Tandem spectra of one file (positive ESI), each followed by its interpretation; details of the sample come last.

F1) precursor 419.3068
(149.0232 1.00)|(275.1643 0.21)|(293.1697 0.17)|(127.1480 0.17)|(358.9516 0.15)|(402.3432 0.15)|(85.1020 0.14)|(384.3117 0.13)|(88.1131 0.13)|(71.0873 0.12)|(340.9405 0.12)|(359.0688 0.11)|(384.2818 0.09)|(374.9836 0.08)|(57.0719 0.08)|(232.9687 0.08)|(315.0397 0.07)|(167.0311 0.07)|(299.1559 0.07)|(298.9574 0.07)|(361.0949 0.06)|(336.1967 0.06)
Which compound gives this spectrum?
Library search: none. No formula scored well. By mass alone: 127.1480 C9H19+, 88.1131 C5H14N+, 85.1020 C6H13+. tR 939 s.

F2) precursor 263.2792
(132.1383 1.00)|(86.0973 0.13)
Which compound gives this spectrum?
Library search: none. No formula scored well. By mass alone: 132.1383 C7H18NO+. tR 950 s.

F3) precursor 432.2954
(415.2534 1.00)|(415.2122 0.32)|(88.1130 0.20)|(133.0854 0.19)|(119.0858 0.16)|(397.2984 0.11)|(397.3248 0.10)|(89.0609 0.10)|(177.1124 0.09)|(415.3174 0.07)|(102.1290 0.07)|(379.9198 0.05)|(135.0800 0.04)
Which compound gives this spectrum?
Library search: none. No formula scored well. By mass alone: 119.0858 C9H11+, 88.1130 C5H14N+. tR 952 s.

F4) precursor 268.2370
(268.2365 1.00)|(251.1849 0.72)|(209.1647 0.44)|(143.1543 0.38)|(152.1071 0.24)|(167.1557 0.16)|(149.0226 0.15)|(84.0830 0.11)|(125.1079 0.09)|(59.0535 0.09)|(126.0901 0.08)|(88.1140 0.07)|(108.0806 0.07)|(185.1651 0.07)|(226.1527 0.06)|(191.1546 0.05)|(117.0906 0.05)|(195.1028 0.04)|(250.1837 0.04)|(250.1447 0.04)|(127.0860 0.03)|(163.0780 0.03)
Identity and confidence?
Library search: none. No formula scored well. Neutral losses: C3H9N to 209.1647. By mass alone: 143.1543 C8H19N2+, 125.1079 C7H13N2+, 108.0806 C7H10N+. tR 986 s.

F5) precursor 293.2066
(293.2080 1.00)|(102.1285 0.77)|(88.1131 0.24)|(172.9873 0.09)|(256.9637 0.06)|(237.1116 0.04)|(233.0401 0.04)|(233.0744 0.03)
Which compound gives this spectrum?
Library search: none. Ranked ion formulas (unconfirmed): C13H29N2O5+ 0.81. Top candidate: [M+H]+ of C13H28N2O5. Assuming C13H29N2O5+: fragments: 102.1285 C6H16N+, 88.1131 C5H14N+. tR 991 s.

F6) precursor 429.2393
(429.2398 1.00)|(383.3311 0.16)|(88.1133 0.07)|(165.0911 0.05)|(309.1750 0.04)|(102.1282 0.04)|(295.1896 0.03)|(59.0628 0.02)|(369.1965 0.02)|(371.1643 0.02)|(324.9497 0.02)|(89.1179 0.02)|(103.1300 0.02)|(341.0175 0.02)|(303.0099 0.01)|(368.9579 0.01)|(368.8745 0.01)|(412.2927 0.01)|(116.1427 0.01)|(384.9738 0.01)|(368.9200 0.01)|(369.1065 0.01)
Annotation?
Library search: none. No formula scored well. By mass alone: 116.1427 C7H18N+, 102.1282 C6H16N+. tR 995 s.

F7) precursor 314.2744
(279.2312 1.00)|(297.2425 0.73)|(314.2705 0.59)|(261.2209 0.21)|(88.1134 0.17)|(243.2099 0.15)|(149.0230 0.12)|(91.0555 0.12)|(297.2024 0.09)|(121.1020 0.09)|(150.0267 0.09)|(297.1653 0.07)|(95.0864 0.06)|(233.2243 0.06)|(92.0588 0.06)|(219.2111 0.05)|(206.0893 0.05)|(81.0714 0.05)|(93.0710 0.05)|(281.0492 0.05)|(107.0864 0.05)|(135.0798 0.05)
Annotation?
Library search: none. No formula scored well. By mass alone: 95.0864 C7H11+. tR 1010 s.

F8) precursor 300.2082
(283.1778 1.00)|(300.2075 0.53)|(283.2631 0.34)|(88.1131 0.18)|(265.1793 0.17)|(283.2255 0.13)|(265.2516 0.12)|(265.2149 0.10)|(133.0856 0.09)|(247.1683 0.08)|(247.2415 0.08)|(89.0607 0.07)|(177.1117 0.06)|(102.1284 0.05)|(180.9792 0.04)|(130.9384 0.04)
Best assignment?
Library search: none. No formula scored well. By mass alone: 102.1284 C6H16N+, 89.0607 C4H9O2+, 88.1131 C5H14N+. tR 1014 s.

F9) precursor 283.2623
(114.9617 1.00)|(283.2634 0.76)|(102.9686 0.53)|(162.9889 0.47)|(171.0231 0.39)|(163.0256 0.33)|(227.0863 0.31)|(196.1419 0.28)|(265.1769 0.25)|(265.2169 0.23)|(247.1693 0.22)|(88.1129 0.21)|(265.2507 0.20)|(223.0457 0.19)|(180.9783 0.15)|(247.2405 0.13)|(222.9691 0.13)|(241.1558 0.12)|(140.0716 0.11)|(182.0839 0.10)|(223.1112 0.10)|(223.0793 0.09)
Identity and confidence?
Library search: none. No formula scored well. tR 1017 s.

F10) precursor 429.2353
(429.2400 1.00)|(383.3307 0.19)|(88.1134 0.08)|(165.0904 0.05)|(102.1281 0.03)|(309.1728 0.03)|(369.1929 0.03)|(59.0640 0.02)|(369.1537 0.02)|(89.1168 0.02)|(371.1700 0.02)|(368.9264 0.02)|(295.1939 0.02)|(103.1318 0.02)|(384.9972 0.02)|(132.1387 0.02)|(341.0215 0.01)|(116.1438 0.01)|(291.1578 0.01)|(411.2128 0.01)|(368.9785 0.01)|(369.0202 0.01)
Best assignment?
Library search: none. No formula scored well. By mass alone: 132.1387 C7H18NO+, 116.1438 C7H18N+, 102.1281 C6H16N+. tR 1034 s.

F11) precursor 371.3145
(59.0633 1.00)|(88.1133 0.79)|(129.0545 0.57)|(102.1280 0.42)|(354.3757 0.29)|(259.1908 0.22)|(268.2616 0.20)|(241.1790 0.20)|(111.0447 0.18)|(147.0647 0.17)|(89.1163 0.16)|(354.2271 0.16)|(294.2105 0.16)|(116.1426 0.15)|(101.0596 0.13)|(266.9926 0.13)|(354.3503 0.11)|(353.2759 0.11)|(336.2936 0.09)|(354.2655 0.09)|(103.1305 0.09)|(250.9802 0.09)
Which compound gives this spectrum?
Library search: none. No formula scored well. By mass alone: 116.1426 C7H18N+, 111.0447 C6H7O2+, 102.1280 C6H16N+. tR 1040 s.

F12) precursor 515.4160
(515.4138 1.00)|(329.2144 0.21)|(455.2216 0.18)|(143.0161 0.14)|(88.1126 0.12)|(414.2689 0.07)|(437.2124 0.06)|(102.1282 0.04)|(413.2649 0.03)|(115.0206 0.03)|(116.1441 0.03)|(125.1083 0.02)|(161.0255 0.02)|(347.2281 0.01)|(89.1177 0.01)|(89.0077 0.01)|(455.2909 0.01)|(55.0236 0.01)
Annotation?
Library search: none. No formula scored well. By mass alone: 125.1083 C7H13N2+, 116.1441 C7H18N+, 102.1282 C6H16N+, 88.1126 C5H14N+. tR 1060 s.

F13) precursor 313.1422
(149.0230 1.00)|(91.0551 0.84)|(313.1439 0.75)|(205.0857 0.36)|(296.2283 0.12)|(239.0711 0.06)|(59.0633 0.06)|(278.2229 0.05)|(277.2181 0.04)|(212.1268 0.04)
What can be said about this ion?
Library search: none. Ranked ion formulas (unconfirmed): C19H21O4+ 0.81. Top candidate: [M+H]+ of C19H20O4. By mass alone: 91.0551 C7H7+. tR 1070 s.

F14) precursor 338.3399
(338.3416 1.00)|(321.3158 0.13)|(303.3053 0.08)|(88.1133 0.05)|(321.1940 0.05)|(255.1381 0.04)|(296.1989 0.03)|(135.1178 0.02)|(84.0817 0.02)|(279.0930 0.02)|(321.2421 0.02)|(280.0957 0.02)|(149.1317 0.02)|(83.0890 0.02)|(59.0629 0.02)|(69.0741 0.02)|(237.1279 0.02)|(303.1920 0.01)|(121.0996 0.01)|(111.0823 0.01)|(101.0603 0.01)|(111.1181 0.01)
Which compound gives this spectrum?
Fragment formulas: 321.3158 C22H41O+, 303.3053 C22H39+. Composition C22H44NO+; not identified further. tR 1074 s.

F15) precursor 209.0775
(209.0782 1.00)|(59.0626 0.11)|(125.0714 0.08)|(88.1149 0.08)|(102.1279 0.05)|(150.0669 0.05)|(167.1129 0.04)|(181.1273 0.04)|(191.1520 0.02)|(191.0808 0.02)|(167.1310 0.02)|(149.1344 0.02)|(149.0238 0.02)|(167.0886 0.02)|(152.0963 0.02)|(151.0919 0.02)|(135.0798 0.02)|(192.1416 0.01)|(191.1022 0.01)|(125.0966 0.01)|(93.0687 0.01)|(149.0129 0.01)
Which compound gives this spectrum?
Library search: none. No formula scored well. By mass alone: 125.0966 C8H13O+. tR 1074 s.

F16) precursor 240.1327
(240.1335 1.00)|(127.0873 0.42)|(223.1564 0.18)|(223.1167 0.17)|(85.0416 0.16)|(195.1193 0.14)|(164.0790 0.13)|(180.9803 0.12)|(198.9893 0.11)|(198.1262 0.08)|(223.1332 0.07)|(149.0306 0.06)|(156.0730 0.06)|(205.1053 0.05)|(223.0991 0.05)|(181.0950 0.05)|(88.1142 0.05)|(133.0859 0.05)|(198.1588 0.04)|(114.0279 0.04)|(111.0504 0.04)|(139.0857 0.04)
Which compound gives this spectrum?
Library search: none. No formula scored well. By mass alone: 127.0873 C6H11N2O+. tR 1075 s.

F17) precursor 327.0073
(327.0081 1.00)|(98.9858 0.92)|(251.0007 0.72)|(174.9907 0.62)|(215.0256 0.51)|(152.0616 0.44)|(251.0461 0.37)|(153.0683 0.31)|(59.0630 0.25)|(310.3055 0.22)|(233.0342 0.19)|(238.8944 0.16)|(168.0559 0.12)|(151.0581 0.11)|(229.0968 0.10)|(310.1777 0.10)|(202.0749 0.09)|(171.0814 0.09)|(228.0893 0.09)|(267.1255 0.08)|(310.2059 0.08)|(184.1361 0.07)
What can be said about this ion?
Ion formula probably C9H19Cl3O4P+. The call may need more than this one scan. tR 1076 s.

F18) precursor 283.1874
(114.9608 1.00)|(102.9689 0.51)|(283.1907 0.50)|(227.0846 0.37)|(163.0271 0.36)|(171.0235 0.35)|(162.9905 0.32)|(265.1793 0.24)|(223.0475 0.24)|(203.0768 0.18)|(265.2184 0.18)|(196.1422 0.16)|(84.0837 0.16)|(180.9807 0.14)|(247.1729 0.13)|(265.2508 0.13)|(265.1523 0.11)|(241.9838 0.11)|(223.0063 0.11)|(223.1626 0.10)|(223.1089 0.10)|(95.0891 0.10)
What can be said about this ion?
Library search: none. No formula scored well. tR 1079 s.

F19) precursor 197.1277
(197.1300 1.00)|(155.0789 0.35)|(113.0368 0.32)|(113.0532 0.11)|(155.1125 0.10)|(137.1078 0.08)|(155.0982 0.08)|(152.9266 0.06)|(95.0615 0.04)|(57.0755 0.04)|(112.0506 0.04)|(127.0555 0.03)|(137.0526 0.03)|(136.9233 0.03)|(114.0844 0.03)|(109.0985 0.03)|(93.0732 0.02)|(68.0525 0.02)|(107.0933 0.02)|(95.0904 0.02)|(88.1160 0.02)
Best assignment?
Ion formula probably C10H17N2O2+. A better scan would help confirm this. tR 1079 s.

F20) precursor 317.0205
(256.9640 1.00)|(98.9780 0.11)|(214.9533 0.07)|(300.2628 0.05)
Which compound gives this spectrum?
Reads as inorganic or metal-containing ion. (p = 0.80). tR 1084 s.

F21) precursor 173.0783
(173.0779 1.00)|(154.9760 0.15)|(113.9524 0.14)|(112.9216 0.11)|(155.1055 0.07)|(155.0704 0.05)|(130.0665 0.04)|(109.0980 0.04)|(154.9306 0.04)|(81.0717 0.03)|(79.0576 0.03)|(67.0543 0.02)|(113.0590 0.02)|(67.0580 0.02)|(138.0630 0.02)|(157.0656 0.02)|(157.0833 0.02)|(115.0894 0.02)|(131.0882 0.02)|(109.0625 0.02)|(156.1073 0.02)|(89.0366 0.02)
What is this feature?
Ion formula probably C6H14NaO4+. The call may need more than this one scan. tR 1085 s.

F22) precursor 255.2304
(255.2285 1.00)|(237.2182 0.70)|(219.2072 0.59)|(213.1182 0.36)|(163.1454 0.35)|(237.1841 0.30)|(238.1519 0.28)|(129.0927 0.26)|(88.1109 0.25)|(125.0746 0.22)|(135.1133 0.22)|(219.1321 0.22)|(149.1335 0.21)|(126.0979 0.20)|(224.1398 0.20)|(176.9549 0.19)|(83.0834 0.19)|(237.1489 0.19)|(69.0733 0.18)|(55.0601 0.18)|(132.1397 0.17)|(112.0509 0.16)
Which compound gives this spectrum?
Composition C16H31O2+; not identified further. A better scan would help confirm this. tR 1088 s.

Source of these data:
Run details: run type: pooled QC
Data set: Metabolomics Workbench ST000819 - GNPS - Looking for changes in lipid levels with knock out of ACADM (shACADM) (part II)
